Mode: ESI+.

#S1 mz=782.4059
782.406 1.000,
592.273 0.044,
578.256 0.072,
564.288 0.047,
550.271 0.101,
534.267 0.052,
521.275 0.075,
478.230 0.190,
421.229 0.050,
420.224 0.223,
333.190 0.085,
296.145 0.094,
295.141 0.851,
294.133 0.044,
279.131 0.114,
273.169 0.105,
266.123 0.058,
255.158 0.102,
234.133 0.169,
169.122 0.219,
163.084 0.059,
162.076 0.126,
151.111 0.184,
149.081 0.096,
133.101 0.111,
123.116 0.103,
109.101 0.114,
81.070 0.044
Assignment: Small ions: 169.122 C10H17O2+, 162.076 C6H12NO4+, 151.111 C10H15O+, 149.081 C6H13O4+, 133.101 C10H13+, 123.116 C9H15+, 109.101 C8H13+, 81.070 C6H9+. No formula scored well. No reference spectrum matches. It comes off at 6.9 min.

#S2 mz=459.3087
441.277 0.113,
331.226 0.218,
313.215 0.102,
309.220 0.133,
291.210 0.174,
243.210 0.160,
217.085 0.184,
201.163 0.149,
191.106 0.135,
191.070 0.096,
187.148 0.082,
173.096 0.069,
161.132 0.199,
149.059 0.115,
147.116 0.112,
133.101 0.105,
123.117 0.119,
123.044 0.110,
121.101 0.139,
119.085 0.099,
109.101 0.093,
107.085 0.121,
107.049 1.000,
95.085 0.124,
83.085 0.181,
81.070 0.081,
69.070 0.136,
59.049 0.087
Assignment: Ion formula probably C28H43O5+. It comes off at 6.9 min.
Structure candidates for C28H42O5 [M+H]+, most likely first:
  Higginsianin D, C=C1CCC2C(C)(CCC=C(C)C)C(O)CCC2(C)C1CC1(C(=O)OC)OC(C)=C(C)C1=O 0.14
  other 0.86
Peak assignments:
  59.049: C3H7O+
  69.070: C5H9+
  81.070: C6H9+
  83.085: C6H11+
  95.085: C7H11+
  107.049: C7H7O+
  107.085: C8H11+
  109.101: C8H13+
  119.085: C9H11+
  121.101: C9H13+
  123.044: C7H7O2+
  123.117: C9H15+
  133.101: C10H13+
  147.116: C11H15+
  149.059: C9H9O2+
  161.132: C12H17+
  173.096: C12H13O+
  187.148: C14H19+
  191.070: C11H11O3+
  191.106: C12H15O2+
  201.163: C15H21+
  217.085: C13H13O3+
  243.210: C18H27+
  309.220: C22H29O+ (loss of C6H14O4)
  313.215: C21H29O2+ (loss of C7H14O3)
  331.226: C21H31O3+ (loss of C7H12O2)

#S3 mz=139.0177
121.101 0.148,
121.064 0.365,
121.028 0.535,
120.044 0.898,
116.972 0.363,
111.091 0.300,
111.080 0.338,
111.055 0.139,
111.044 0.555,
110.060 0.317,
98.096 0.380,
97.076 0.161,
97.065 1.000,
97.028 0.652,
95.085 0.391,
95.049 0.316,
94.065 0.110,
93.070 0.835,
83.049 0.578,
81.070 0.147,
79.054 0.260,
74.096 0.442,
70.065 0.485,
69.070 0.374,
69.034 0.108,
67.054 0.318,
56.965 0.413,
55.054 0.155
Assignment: Probably not a sample metabolite as such: calcium adduct ion, CaC4H7N2O+. This scan alone may not settle the call. It comes off at 6.9 min.

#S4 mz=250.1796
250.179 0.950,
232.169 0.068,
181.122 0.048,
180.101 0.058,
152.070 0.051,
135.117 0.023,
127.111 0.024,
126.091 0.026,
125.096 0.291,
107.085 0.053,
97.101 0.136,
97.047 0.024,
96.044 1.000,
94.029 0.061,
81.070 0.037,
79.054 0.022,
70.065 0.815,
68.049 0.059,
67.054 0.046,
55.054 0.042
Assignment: Tentatively 1-(2,3-dihydro-1H-pyrrol-1-yl)-2-methyldec-8-ene-1,3-dione, CC=CCCCCC(=O)C(C)C(=O)N1C=CCC1 (C15H23NO2, [M+H]+). Class: Organooxygen compounds. It comes off at 7.0 min.
Structure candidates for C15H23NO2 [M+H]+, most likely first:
  1-(2,3-dihydro-1H-pyrrol-1-yl)-2-methyldec-8-ene-1,3-dione, CC=CCCCCC(=O)C(C)C(=O)N1C=CCC1 0.51
  other 0.49
Peak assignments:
  55.054: C4H7+ (loss of C11H17NO2)
  67.054: C5H7+ (loss of C10H17NO2)
  68.049: C4H6N+ (loss of C11H18O2)
  70.065: C4H8N+ (loss of C11H16O2)
  94.029: C5H4NO+ (loss of C10H20O)
  96.044: C5H6NO+ (loss of C10H18O)
  97.101: C7H13+ (loss of C8H11NO2)
  107.085: C8H11+ (loss of C7H13NO2)
  125.096: C8H13O+ (loss of C7H11NO)
  152.070: C8H10NO2+ (loss of C7H14)
  180.101: C10H14NO2+ (loss of C5H10)
  181.122: C11H17O2+ (loss of C4H7N)
  232.169: C15H22NO+ (loss of H2O)
  250.179: precursor

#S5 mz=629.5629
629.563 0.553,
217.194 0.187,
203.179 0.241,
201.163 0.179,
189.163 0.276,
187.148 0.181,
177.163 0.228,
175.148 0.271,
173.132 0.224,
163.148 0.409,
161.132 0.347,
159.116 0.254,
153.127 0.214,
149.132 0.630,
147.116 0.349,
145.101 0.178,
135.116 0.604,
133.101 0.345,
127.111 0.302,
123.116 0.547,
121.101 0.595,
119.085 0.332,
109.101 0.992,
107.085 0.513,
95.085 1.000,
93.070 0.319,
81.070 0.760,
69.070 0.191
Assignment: Candidate ion formulas, none certain: C45H73O+ (100% of fragment height). If right, neutral C45H72O, [M+H]+. Assuming C45H73O+: peaks explained: 217.194 C16H25+, 203.179 C15H23+, 201.163 C15H21+, 189.163 C14H21+, 187.148 C14H19+, 177.163 C13H21+, 175.148 C13H19+, 173.132 C13H17+, 163.148 C12H19+, 161.132 C12H17+, 159.116 C12H15+, 153.127 C10H17O+, 149.132 C11H17+, 147.116 C11H15+, 145.101 C11H13+, 135.116 C10H15+, 133.101 C10H13+, 127.111 C8H15O+, 123.116 C9H15+, 121.101 C9H13+, 119.085 C9H11+, 109.101 C8H13+, 107.085 C8H11+, 95.085 C7H11+, 93.070 C7H9+, 81.070 C6H9+, 69.070 C5H9+. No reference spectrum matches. It comes off at 7.0 min.

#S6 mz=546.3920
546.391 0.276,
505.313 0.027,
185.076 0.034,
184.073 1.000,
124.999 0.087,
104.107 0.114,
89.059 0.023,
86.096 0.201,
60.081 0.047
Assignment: Small ions: 104.107 C5H14NO+, 86.096 C5H12N+. No formula scored well. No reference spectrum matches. It comes off at 7.0 min.

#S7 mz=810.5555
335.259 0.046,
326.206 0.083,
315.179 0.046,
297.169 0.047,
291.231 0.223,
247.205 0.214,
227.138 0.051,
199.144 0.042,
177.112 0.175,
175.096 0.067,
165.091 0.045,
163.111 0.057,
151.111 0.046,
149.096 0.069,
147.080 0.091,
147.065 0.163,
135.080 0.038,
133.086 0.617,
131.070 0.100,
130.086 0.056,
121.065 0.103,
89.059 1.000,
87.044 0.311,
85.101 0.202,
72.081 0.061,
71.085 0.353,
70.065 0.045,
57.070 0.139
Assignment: [M+NH4]+ of C41H76O14; a weak lead is CCCCCCCCCc1ccc(OCCOCCOCCOCCOCCOCCOCCOCCOCCOCCOCCOCCOCCO)cc1 or something close to it. It comes off at 7.0 min.
Structure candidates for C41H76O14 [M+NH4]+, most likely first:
  CCCCCCCCCc1ccc(OCCOCCOCCOCCOCCOCCOCCOCCOCCOCCOCCOCCOCCO)cc1 0.23
  CCCCCCC(C)(C)c1ccc(OCCOCCOCCOCCOCCOCCOCCOCCOCCOCCOCCOCCOCCO)cc1 0.05
  CCC(C)CCC(CC)c1ccc(OCCOCCOCCOCCOCCOCCOCCOCCOCCOCCOCCOCCOCCO)cc1 0.05
  CCCCCC(C)(CC)c1ccc(OCCOCCOCCOCCOCCOCCOCCOCCOCCOCCOCCOCCOCCO)cc1 0.03
  other 0.64
Peak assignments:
  57.070: C4H9+
  71.085: C5H11+
  85.101: C6H13+
  87.044: C4H7O2+
  89.059: C4H9O2+
  121.065: C8H9O+
  131.070: C6H11O3+
  133.086: C6H13O3+
  147.065: C6H11O4+
  147.080: C10H11O+
  149.096: C10H13O+
  151.111: C10H15O+
  163.111: C11H15O+
  165.091: C10H13O2+
  175.096: C8H15O4+
  177.112: C8H17O4+
  247.205: C17H27O+
  291.231: C19H31O2+
  297.169: C16H25O5+
  315.179: C16H27O6+

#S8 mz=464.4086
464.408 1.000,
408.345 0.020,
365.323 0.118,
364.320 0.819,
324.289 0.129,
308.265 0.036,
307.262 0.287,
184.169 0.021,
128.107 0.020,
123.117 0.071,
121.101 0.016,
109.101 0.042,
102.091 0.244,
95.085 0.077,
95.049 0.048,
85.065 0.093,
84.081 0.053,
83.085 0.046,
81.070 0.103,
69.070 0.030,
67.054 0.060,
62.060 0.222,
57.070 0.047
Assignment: Likely formula C29H53NO3 ([M+H]+, ion C29H54NO3+). Class: Fatty Acyls. It comes off at 7.0 min.
Structure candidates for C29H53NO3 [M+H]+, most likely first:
  CCCCCC=CCC=CCCCCCCCC(=O)OCCN1C(C)(C)CC(O)CC1(C)C (in silico) 0.20
  other 0.80
Peak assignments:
  57.070: C4H9+
  62.060: C2H8NO+
  67.054: C5H7+
  81.070: C6H9+
  83.085: C6H11+
  84.081: C5H10N+
  85.065: C5H9O+
  95.049: C6H7O+
  95.085: C7H11+
  102.091: C5H12NO+
  109.101: C8H13+
  123.117: C9H15+
  307.262: C20H35O2+ (loss of C9H19NO)
  324.289: C20H38NO2+ (loss of C9H16O)
  364.320: C23H42NO2+ (loss of C6H12O)
  464.408: precursor

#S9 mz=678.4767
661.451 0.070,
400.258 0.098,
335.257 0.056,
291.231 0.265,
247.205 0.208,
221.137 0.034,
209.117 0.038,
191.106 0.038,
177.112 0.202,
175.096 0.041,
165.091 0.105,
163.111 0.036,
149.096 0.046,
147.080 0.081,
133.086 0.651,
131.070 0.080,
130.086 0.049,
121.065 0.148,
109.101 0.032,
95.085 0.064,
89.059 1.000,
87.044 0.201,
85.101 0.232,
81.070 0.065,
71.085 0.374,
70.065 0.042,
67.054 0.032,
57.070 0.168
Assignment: [M+NH4]+ of C35H64O11; a weak lead is CCCCCCCCCc1ccc(OCCOCCOCCOCCOCCOCCOCCOCCOCCOCCO)cc1 or something close to it. It comes off at 7.1 min.
Structure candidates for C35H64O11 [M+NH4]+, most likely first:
  CCCCCCCCCc1ccc(OCCOCCOCCOCCOCCOCCOCCOCCOCCOCCO)cc1 0.17
  CCCCCCC(C)(C)c1ccc(OCCOCCOCCOCCOCCOCCOCCOCCOCCOCCO)cc1 0.14
  CC(C)CC(C)CC(C)c1ccc(OCCOCCOCCOCCOCCOCCOCCOCCOCCOCCO)cc1 0.06
  other 0.63
Peak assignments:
  57.070: C4H9+
  71.085: C5H11+
  81.070: C6H9+
  85.101: C6H13+
  87.044: C4H7O2+
  89.059: C4H9O2+
  95.085: C7H11+
  121.065: C8H9O+
  131.070: C6H11O3+
  133.086: C6H13O3+
  147.080: C10H11O+
  149.096: C10H13O+
  165.091: C10H13O2+
  175.096: C8H15O4+
  177.112: C8H17O4+
  247.205: C17H27O+
  291.231: C19H31O2+
  335.257: C21H35O3+
  661.451: C35H65O11+ (loss of NH3)

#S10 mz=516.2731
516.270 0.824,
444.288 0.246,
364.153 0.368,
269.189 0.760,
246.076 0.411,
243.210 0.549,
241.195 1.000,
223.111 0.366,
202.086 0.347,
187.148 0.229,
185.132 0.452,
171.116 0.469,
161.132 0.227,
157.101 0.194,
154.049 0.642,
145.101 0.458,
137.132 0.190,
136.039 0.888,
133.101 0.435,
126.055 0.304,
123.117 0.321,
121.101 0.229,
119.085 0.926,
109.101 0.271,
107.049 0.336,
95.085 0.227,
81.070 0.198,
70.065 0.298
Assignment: Candidate ion formulas, none certain: C32H38NO5+ (100% of fragment height). Assuming C32H38NO5+: peaks explained: 444.288 C30H38NO2+, 364.153 C22H22NO4+, 269.189 C19H25O+, 246.076 C13H12NO4+, 243.210 C18H27+, 241.195 C18H25+, 223.111 C16H15O+, 202.086 C12H12NO2+, 187.148 C14H19+, 185.132 C14H17+, 171.116 C13H15+, 161.132 C12H17+, 157.101 C12H13+, 154.049 C7H8NO3+, 145.101 C11H13+, 137.132 C10H17+, 136.039 C7H6NO2+, 133.101 C10H13+, 126.055 C6H8NO2+, 123.117 C9H15+, 121.101 C9H13+, 119.085 C9H11+, 109.101 C8H13+, 107.049 C7H7O+, 95.085 C7H11+, 81.070 C6H9+, 70.065 C4H8N+. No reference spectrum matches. It comes off at 7.1 min.

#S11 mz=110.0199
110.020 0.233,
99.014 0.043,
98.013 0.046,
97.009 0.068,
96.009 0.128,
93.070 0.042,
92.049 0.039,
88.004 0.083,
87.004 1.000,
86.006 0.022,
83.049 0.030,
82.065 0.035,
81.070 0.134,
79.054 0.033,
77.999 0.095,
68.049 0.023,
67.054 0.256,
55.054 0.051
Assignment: Probably not a sample metabolite as such: magnesium adduct ion, MgC2H4N3O+. This scan alone may not settle the call. It comes off at 7.1 min.

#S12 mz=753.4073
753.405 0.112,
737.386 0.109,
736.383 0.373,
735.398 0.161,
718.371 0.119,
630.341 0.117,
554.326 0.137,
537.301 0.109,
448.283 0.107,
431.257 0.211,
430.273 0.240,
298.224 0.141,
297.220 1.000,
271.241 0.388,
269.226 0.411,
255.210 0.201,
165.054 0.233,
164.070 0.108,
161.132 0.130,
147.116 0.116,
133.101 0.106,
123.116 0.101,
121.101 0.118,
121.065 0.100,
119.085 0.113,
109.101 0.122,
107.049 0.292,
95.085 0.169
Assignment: Precursor loses H2O to 735.398, H2O + NH3 to 718.371. Small ions: 161.132 C12H17+, 147.116 C11H15+, 133.101 C10H13+, 123.116 C9H15+, 121.101 C9H13+, 121.065 C8H9O+, 119.085 C9H11+, 109.101 C8H13+, 107.049 C7H7O+, 95.085 C7H11+. Candidate ion formulas, none certain: C45H57N2O8+ (100% of fragment height). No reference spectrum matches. It comes off at 7.1 min.

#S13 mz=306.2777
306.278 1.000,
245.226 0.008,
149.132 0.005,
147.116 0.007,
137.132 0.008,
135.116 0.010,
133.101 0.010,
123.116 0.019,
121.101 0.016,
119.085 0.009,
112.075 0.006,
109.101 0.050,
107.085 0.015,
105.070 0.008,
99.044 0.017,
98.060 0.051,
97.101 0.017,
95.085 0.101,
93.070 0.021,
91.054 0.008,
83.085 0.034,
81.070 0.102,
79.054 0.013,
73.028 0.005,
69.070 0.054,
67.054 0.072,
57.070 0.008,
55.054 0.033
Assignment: Ion formula probably C20H36NO+. It comes off at 7.1 min.
Peak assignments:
  55.054: C4H7+
  57.070: C4H9+
  67.054: C5H7+
  69.070: C5H9+
  79.054: C6H7+
  81.070: C6H9+
  83.085: C6H11+
  91.054: C7H7+
  93.070: C7H9+
  95.085: C7H11+
  97.101: C7H13+
  98.060: C5H8NO+
  105.070: C8H9+
  107.085: C8H11+ (loss of C12H25NO)
  109.101: C8H13+ (loss of C12H23NO)
  112.075: C6H10NO+ (loss of C14H26)
  119.085: C9H11+ (loss of C11H25NO)
  121.101: C9H13+ (loss of C11H23NO)
  123.116: C9H15+ (loss of C11H21NO)
  133.101: C10H13+ (loss of C10H23NO)
  135.116: C10H15+ (loss of C10H21NO)
  137.132: C10H17+ (loss of C10H19NO)
  147.116: C11H15+ (loss of C9H21NO)
  149.132: C11H17+ (loss of C9H19NO)
  245.226: C18H29+ (loss of C2H7NO)
  306.278: precursor

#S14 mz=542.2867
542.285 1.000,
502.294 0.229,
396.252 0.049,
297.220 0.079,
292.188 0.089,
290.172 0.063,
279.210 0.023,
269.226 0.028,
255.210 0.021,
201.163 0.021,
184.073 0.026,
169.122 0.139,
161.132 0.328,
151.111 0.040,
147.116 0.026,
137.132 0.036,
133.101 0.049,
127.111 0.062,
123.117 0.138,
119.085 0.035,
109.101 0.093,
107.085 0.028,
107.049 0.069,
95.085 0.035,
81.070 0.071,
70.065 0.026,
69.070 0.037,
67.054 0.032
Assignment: Likely formula C32H41NO5 ([M+Na]+, ion C32H41NNaO5+). Another ion of the same compound would help confirm this. It comes off at 7.2 min.
Peak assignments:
  67.054: C5H7+
  69.070: C5H9+
  70.065: C4H8N+
  81.070: C6H9+
  95.085: C7H11+
  107.049: C7H7O+
  107.085: C8H11+
  109.101: C8H13+
  119.085: C9H11+
  123.117: C9H15+
  127.111: C8H15O+
  133.101: C10H13+
  137.132: C10H17+
  147.116: C11H15+
  151.111: C10H15O+
  161.132: C12H17+
  169.122: C10H17O2+
  184.073: C10H11NNaO+
  201.163: C15H21+
  255.210: C19H27+
  269.226: C20H29+
  279.210: C21H27+
  290.172: C15H25NNaO3+
  292.188: C15H27NNaO3+
  297.220: C21H29O+
  396.252: C25H34NO3+ (loss of C7H7NaO2)
  502.294: C32H40NO4+ (loss of HNaO)
  542.285: precursor

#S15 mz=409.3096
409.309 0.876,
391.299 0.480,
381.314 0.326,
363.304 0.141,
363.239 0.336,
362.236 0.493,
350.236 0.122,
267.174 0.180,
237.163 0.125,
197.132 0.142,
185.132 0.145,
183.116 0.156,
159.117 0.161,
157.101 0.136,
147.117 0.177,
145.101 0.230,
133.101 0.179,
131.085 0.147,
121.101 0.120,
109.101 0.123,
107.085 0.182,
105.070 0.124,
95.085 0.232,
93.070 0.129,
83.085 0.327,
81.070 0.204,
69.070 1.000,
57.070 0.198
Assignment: Ion formula probably C28H41O2+. It comes off at 7.2 min.
Peak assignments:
  57.070: C4H9+
  69.070: C5H9+
  81.070: C6H9+
  83.085: C6H11+
  93.070: C7H9+
  95.085: C7H11+
  105.070: C8H9+
  107.085: C8H11+
  109.101: C8H13+
  121.101: C9H13+
  131.085: C10H11+
  133.101: C10H13+
  145.101: C11H13+
  147.117: C11H15+
  157.101: C12H13+
  159.117: C12H15+
  183.116: C14H15+
  185.132: C14H17+
  197.132: C15H17+
  237.163: C18H21+ (loss of C10H20O2)
  267.174: C19H23O+ (loss of C9H18O)
  363.304: C27H39+ (loss of CH2O2)
  381.314: C27H41O+ (loss of CO)
  391.299: C28H39O+ (loss of H2O)
  409.309: precursor

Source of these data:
Source given for the study: Alternaria
Acquired on: Q Exactive
This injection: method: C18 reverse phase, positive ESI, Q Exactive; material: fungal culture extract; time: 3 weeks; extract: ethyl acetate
Title: Chemical and Genetic Fungal Diversity
